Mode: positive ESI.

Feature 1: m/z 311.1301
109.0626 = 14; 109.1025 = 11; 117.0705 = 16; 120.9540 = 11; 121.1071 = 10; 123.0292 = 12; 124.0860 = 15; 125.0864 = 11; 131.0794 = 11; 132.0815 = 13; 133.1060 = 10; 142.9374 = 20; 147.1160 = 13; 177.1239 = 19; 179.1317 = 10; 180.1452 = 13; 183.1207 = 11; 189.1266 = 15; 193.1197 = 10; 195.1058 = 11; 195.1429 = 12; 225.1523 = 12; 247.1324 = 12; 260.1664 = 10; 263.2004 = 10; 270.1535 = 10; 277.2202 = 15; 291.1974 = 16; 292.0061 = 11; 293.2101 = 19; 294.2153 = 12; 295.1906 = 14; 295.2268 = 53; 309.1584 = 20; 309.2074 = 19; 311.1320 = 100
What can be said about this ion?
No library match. Formula: undetermined. Low-mass fragments fit 132.0815 C9H10N+, 117.0705 C9H9+, 109.1025 C8H13+. RT 5.2 min.

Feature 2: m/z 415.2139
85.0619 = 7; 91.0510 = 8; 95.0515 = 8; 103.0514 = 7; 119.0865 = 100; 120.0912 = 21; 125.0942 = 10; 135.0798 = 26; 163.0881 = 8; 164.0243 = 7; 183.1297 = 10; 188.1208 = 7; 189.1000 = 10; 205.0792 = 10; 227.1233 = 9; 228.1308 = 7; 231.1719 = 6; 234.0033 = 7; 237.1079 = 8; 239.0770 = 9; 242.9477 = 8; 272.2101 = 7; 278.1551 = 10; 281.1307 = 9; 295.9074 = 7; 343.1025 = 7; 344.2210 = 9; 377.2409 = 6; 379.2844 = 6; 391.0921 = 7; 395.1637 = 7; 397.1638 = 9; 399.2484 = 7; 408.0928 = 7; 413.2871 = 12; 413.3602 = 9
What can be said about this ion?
C24H31O6+; most likely C24H30O6 as [M+H]+. No structure assigned. A better scan would help confirm this. (p = 0.74). RT 5.2 min.
Peaks:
- 119.0865 = C9H11+
- 135.0798 = C9H11O+
- 231.1719 = C16H23O+ loss of C8H8O5
- 281.1307 = C22H17+ loss of C2H14O6

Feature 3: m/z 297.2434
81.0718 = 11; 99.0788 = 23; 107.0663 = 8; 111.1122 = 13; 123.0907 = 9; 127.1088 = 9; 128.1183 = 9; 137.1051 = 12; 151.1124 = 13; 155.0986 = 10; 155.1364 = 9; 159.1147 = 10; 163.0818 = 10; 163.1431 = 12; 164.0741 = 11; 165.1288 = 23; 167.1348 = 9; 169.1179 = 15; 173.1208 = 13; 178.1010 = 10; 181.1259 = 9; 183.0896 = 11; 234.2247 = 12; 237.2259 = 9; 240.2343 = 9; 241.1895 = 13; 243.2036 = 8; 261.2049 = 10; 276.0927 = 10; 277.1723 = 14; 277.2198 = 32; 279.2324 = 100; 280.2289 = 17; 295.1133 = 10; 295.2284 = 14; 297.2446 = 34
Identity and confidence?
Tentative composition C18H33O3+. RT 5.2 min.

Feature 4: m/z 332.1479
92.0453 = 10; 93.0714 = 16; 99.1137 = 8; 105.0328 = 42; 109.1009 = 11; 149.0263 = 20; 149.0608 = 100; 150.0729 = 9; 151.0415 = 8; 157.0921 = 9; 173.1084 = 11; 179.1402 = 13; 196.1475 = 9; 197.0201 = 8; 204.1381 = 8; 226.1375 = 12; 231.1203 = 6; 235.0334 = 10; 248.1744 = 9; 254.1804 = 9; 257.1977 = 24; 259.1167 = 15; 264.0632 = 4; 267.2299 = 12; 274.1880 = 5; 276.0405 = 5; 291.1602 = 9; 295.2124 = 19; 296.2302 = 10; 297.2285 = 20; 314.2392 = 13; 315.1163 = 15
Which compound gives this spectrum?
Tentative composition C18H22NO5+. (p = 0.54). RT 5.2 min.
Candidates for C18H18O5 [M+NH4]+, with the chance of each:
- Diethylene glycol dibenzoate, O=C(OCCOCCOC(=O)c1ccccc1)c1ccccc1 0.30
- something else 0.70
Peaks:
- 93.0714 = C7H9+
- 105.0328 = C7H5O+
- 109.1009 = C8H13+
- 149.0608 = C9H9O2+ loss of C9H13NO3
- 204.1381 = C13H18NO+ loss of C5H4O4

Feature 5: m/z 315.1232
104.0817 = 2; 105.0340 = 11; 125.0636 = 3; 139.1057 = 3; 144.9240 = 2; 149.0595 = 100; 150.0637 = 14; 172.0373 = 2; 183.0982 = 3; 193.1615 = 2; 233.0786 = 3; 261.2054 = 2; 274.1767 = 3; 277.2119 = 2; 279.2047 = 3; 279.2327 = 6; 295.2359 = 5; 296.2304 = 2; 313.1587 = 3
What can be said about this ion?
C18H19O5+; most likely C18H18O5 as [M+H]+. No structure assigned. A better scan would help confirm this. (p = 0.74). RT 5.2 min.
Candidates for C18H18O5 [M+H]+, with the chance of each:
- Diethylene glycol dibenzoate, O=C(OCCOCCOC(=O)c1ccccc1)c1ccccc1 0.31
- something else 0.69
Peaks:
- 105.0340 = C7H5O+
- 149.0595 = C9H9O2+ loss of C9H10O3

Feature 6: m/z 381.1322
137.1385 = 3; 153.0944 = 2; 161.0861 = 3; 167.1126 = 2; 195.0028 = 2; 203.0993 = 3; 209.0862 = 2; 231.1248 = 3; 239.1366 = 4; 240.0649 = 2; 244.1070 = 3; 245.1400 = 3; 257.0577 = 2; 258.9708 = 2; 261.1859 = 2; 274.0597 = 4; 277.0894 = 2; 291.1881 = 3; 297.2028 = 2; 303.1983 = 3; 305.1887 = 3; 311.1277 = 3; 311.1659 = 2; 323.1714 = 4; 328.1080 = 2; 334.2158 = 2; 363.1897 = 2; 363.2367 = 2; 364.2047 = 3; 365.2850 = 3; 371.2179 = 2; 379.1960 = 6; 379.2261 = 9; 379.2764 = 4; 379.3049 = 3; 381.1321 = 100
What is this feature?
Tentative composition C20H22NaO6+. Another ion of the same compound would help confirm this. RT 5.2 min.

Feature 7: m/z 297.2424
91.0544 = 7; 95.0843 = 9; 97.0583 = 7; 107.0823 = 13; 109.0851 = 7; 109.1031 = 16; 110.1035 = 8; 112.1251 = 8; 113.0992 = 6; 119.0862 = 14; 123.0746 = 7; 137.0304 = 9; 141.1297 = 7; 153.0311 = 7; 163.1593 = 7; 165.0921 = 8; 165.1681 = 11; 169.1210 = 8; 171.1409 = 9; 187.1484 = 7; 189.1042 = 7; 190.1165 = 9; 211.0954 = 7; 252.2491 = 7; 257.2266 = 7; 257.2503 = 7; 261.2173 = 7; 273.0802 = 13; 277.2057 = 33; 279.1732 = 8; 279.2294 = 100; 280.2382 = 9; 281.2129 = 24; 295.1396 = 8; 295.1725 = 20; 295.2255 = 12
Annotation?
Tentative composition C18H33O3+. Likely class: Fatty Acyls. (p = 0.88). RT 5.2 min.
Peaks:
- 91.0544 = C7H7+
- 95.0843 = C7H11+
- 119.0862 = C9H11+ loss of C9H22O3
- 169.1210 = C10H17O2+ loss of C8H16O
- 279.2294 = C18H31O2+ loss of H2O
- 281.2129 = C17H29O3+ loss of CH4

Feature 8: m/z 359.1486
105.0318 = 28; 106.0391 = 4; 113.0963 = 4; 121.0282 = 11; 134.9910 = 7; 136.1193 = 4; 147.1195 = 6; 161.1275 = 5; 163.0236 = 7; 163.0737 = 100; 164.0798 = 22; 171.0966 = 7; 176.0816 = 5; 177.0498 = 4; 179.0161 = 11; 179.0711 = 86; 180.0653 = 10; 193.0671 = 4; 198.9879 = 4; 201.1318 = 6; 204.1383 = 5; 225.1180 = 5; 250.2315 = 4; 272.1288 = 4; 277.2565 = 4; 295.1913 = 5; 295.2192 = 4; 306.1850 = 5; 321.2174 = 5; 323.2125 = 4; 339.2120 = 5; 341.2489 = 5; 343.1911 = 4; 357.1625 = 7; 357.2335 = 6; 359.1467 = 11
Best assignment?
C20H23O6+; most likely C20H22O6 as [M+H]+. No structure assigned. Likely class: Benzene and substituted derivatives. (p = 0.88). RT 5.2 min.
Peaks:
- 105.0318 = C7H5O+
- 121.0282 = C7H5O2+
- 134.9910 = C3H3O6+
- 163.0236 = C5H7O6+ loss of C15H16
- 163.0737 = C10H11O2+ loss of C10H12O4
- 179.0711 = C10H11O3+ loss of C10H12O3
- 359.1467 = C20H23O6+ precursor

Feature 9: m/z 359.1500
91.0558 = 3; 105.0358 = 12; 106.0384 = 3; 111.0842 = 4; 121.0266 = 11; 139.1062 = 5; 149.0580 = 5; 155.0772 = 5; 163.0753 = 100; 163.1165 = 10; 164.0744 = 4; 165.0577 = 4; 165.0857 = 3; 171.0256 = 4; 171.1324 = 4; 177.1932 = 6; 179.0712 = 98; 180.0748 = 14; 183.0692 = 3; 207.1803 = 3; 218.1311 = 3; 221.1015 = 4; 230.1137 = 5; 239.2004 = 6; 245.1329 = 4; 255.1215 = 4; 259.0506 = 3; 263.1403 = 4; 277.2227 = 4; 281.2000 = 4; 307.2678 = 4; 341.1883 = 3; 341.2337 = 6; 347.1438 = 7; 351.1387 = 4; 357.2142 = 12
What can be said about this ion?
C20H23O6+; most likely C20H22O6 as [M+H]+. No structure assigned. A better scan would help confirm this. (p = 0.75). RT 5.3 min.
Peaks:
- 149.0580 = C9H9O2+
- 163.0753 = C10H11O2+ loss of C10H12O4
- 179.0712 = C10H11O3+ loss of C10H12O3
- 221.1015 = C9H17O6+ loss of C11H6
- 255.1215 = C13H19O5+ loss of C7H4O

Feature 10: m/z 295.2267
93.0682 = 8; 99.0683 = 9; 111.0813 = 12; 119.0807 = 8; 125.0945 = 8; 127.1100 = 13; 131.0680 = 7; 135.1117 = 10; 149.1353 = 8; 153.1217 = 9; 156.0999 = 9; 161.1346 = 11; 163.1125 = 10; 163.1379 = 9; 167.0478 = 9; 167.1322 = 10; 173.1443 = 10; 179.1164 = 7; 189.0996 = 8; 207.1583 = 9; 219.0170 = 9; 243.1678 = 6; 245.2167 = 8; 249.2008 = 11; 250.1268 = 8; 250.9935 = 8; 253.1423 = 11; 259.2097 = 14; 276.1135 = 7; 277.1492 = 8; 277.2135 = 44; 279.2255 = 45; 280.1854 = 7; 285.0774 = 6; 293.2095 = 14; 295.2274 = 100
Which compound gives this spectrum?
Tentative composition C18H31O3+. RT 5.3 min.

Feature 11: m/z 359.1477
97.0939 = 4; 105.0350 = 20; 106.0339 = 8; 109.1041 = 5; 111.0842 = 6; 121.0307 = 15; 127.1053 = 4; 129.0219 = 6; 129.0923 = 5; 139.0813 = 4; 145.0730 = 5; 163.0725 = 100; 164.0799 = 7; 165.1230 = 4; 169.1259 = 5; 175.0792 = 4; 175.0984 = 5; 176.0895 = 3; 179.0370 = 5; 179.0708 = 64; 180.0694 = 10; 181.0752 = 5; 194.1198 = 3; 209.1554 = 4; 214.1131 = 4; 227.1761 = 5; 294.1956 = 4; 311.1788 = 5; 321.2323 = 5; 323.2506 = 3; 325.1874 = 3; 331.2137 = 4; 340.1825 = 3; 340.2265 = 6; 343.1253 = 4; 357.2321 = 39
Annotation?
C20H23O6+; most likely C20H22O6 as [M+H]+. No structure assigned. Much of the strong signal is not assigned to this ion. RT 5.3 min.

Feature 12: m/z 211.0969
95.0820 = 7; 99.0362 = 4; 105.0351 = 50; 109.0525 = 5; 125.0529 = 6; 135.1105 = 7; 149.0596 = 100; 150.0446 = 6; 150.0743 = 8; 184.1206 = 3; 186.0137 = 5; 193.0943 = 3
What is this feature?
[M+H]+ of C11H14O4, probably 2-(2-Hydroxyethoxy)ethyl benzoate, O=C(OCCOCCO)c1ccccc1. Likely class: Benzene and substituted derivatives. A better scan would help confirm this. (p = 0.77). RT 5.3 min.
Candidates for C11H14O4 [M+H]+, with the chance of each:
- 2-(2-Hydroxyethoxy)ethyl benzoate, O=C(OCCOCCO)c1ccccc1 0.77
- something else 0.23
Peaks:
- 105.0351 = C7H5O+ benzoyl
- 149.0596 = C9H9O2+ (*CCOC(=O)c1ccccc1)

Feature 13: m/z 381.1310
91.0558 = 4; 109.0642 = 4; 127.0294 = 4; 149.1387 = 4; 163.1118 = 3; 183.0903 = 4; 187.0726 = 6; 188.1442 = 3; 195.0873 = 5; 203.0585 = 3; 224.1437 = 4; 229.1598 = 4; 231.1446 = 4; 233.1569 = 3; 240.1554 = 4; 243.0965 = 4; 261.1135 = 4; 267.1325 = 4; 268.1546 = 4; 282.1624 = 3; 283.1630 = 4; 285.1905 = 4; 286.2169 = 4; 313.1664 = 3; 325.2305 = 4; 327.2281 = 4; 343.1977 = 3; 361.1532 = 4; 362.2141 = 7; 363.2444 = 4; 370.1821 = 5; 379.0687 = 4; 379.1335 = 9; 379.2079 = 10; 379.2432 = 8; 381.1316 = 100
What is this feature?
Tentative composition C20H22NaO6+. Another ion of the same compound would help confirm this. RT 5.3 min.

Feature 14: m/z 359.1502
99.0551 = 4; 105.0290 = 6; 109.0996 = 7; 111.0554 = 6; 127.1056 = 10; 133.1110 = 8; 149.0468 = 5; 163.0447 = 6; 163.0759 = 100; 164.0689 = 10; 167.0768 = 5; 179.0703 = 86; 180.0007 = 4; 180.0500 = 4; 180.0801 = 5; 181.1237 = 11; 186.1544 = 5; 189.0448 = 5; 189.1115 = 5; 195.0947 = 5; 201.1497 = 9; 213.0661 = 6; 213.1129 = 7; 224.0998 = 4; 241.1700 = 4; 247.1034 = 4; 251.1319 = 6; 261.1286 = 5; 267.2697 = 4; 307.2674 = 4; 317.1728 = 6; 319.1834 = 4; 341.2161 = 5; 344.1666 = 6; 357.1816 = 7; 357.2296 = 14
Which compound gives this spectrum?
C20H23O6+; most likely C20H22O6 as [M+H]+. No structure assigned. A better scan would help confirm this. (p = 0.75). RT 5.3 min.
Peaks:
- 109.0996 = C8H13+
- 163.0759 = C10H11O2+ loss of C10H12O4
- 179.0703 = C10H11O3+ loss of C10H12O3
- 181.1237 = C11H17O2+ loss of C9H6O4
- 189.1115 = C9H17O4+ loss of C11H6O2
- 213.1129 = C11H17O4+ loss of C9H6O2
- 261.1286 = C19H17O+ loss of CH6O5

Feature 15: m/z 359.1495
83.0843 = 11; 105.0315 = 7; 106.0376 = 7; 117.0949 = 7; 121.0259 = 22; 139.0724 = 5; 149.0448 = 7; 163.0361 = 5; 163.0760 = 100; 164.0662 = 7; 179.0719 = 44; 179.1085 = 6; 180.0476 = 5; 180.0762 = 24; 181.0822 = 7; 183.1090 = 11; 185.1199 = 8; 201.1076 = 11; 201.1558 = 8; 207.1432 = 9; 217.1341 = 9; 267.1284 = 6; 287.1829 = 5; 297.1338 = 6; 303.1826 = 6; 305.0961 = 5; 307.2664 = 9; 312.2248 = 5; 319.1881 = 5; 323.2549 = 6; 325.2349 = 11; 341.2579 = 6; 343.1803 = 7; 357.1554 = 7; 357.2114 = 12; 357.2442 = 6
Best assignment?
C20H23O6+; most likely C20H22O6 as [M+H]+. No structure assigned. (p = 0.74). RT 5.3 min.
Peaks:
- 83.0843 = C6H11+
- 149.0448 = C5H9O5+
- 163.0760 = C10H11O2+ loss of C10H12O4
- 179.0719 = C10H11O3+ loss of C10H12O3
- 179.1085 = C11H15O2+ loss of C9H8O4

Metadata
Organism: Homo sapiens
Mass spectrometer: maXis
Material: skin swab
Method: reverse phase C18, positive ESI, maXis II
Extract: 80% methanol
Clinical group: deceased
Treatment: decomposition of donor body outdoors
Dataset: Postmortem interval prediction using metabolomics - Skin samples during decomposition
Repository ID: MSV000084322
